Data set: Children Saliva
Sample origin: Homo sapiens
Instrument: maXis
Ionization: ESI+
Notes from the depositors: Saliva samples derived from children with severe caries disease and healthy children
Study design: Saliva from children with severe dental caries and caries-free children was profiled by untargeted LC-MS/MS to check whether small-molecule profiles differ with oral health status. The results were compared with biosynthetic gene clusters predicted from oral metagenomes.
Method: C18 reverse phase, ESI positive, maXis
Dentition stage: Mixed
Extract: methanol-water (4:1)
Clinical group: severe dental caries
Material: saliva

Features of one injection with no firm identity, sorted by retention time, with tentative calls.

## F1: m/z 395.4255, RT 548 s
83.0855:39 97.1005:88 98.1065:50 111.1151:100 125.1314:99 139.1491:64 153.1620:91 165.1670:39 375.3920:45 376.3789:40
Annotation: Ion formula probably C27H55O+. Some main peaks are unassigned, so the spectrum may be mixed.

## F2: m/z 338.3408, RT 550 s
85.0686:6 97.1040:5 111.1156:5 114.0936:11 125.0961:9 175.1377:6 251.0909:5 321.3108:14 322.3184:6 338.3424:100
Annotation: The ion is C22H44NO+. This scan alone may not settle the call.

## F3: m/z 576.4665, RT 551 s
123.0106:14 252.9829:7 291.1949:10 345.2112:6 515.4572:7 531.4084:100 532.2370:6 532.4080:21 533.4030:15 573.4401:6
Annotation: Ion formula probably C32H66NO5S+. This scan alone may not settle the call. Confidence 0.73.
Peak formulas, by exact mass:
123.0106 C3H7O3S+
291.1949 C18H27O3+
531.4084 C30H59O5S+ (C2H7N lost)

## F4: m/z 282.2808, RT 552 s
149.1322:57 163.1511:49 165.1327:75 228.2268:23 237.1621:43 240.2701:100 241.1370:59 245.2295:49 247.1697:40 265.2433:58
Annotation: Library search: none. No confident formula. Losses from the precursor: C2H2O to 240.2701.

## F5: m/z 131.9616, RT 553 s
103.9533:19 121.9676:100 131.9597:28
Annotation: Reads as inorganic or metal-containing ion. Confidence 0.80.

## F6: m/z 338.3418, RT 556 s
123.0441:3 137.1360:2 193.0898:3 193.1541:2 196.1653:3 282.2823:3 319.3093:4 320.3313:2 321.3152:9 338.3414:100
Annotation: Ion C22H44NO+, likely [M+H]+ of C22H43NO; structure open.

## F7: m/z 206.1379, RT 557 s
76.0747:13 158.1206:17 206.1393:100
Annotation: The ion is C9H20NO4+. This scan alone may not settle the call.

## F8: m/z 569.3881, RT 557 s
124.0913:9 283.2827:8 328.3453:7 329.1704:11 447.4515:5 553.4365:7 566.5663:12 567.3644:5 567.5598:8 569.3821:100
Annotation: Ion formula probably C30H58NaO6S+. Another ion of the same compound would help confirm this.

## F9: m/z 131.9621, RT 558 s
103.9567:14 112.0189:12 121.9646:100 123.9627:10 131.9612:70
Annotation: Reads as inorganic or metal-containing ion. This scan alone may not settle the call. Confidence 0.74.

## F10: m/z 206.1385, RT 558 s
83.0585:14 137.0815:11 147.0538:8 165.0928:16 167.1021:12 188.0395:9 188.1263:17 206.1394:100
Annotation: The ion is C9H20NO4+. This scan alone may not settle the call.

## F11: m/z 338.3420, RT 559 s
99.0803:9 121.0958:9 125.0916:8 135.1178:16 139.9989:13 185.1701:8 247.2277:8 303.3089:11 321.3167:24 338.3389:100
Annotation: Ion C22H44NO+, likely [M+H]+ of C22H43NO; structure open.

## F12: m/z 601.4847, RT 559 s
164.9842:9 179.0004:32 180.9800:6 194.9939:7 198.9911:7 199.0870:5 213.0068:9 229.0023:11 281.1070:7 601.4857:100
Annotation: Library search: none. No confident formula.

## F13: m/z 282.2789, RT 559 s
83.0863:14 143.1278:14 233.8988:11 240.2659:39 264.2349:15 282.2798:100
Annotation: The ion is C18H36NO+. This scan alone may not settle the call.

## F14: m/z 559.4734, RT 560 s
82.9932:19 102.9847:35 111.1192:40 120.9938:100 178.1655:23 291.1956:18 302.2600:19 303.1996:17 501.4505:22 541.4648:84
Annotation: Ion formula probably C36H63O4+. Some main peaks are unassigned, so the spectrum may be mixed.

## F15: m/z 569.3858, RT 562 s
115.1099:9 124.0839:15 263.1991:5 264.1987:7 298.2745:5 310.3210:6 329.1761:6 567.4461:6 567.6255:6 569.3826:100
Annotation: Ion formula probably C30H58NaO6S+. Another ion of the same compound would help confirm this.

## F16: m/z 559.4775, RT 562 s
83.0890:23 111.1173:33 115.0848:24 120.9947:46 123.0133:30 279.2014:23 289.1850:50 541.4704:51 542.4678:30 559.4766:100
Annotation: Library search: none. No confident formula. Fragments with one fitting formula: 111.1173 C8H15+.

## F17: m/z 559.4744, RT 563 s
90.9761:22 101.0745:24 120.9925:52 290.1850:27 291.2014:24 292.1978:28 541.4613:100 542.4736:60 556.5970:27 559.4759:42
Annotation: Ion formula probably C36H63O4+.

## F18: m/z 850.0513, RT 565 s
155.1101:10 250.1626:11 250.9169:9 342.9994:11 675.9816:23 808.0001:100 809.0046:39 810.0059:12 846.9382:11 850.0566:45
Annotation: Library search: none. No confident formula. Losses from the precursor: C3H6 to 808.0001.

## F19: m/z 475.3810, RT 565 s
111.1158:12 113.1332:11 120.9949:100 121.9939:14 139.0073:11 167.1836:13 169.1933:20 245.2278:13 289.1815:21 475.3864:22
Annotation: Ion C27H55O4S+, likely [M+H]+ of C27H54O4S; structure open. This scan alone may not settle the call. Confidence 0.73.
Peak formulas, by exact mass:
111.1158 C8H15+
113.1332 C8H17+
120.9949 C3H5O3S+
289.1815 C15H29O3S+ (C12H26O lost)
475.3864 C27H55O4S+ precursor

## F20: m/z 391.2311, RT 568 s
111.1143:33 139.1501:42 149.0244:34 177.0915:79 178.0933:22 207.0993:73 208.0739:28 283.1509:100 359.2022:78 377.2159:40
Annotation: [M+H]+ of C15H30N6O6; probably Hexa(methoxymethyl)melamine, COCN(COC)c1nc(N(COC)COC)nc(N(COC)COC)n1 or a near isomer. Confidence 0.87.
Ranked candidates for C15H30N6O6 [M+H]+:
Hexa(methoxymethyl)melamine, COCN(COC)c1nc(N(COC)COC)nc(N(COC)COC)n1, p=0.44
something else, p=0.56
Peak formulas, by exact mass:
177.0915 C11H13O2+
207.0993 C8H11N6O+ (C7H20O5 lost)
283.1509 C13H21N3O4+•
359.2022 C14H27N6O5+ (CH4O lost)
377.2159 C14H29N6O6+ (CH2 lost)

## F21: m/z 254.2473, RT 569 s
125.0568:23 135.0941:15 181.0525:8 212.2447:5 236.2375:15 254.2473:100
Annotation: Ion formula probably C16H32NO+.

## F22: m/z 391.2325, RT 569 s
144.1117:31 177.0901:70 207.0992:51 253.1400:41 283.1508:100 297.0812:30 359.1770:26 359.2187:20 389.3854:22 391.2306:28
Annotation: Likely Hexa(methoxymethyl)melamine, COCN(COC)c1nc(N(COC)COC)nc(N(COC)COC)n1 (C15H30N6O6, [M+H]+). Confidence 0.71.
Ranked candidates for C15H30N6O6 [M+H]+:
Hexa(methoxymethyl)melamine, COCN(COC)c1nc(N(COC)COC)nc(N(COC)COC)n1, p=0.71
something else, p=0.29
Peak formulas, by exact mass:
177.0901 C11H13O2+
207.0992 C8H11N6O+ (C7H20O5 lost)
253.1400 C9H21N2O6+ (C6H10N4 lost)
283.1508 C13H21N3O4+•
391.2306 C15H31N6O6+ precursor

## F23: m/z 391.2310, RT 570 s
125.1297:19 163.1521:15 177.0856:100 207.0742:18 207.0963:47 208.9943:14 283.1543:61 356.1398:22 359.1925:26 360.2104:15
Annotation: Likely Hexa(methoxymethyl)melamine, COCN(COC)c1nc(N(COC)COC)nc(N(COC)COC)n1 (C15H30N6O6, [M+H]+). Confidence 0.83.
Ranked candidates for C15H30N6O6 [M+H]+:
Hexa(methoxymethyl)melamine, COCN(COC)c1nc(N(COC)COC)nc(N(COC)COC)n1, p=0.83
something else, p=0.17
Peak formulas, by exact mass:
283.1543 C13H21N3O4+•
360.2104 C14H28N6O5+•

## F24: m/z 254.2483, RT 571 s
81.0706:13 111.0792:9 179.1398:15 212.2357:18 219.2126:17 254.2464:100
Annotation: Ion formula probably C16H32NO+. This scan alone may not settle the call.

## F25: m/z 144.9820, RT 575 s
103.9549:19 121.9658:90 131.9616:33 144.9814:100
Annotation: Reads as inorganic or metal-containing ion. Confidence 0.80.

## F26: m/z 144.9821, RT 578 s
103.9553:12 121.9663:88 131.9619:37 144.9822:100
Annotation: Reads as iron adduct ion (FeC3H7NO2+). This scan alone may not settle the call. Confidence 0.72.

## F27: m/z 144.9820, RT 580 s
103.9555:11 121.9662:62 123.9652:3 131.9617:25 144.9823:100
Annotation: Reads as inorganic or metal-containing ion. Confidence 0.80.

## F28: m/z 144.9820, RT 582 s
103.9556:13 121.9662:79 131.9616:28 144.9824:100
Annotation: Reads as inorganic or metal-containing ion. Confidence 0.80.

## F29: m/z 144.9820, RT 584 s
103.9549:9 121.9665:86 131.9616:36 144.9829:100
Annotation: Reads as inorganic or metal-containing ion. Confidence 0.80.

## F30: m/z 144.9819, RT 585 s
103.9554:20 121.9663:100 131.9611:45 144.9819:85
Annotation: Reads as inorganic or metal-containing ion. Confidence 0.80.

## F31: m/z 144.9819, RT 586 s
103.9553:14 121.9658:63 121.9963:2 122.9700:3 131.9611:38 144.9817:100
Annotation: Reads as inorganic or metal-containing ion. Confidence 0.80.

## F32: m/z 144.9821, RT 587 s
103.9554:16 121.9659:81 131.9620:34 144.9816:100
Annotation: Reads as iron adduct ion (FeC3H7NO2+). This scan alone may not settle the call. Confidence 0.75.

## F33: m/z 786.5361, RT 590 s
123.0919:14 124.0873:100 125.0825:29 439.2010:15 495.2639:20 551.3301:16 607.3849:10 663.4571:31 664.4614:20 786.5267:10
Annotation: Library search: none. No confident formula. Fragments with one fitting formula: 123.0919 C7H11N2+.

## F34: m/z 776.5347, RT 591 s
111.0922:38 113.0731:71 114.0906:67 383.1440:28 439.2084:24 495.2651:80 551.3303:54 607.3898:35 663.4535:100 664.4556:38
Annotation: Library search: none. No confident formula. Fragments with one fitting formula: 111.0922 C6H11N2+.
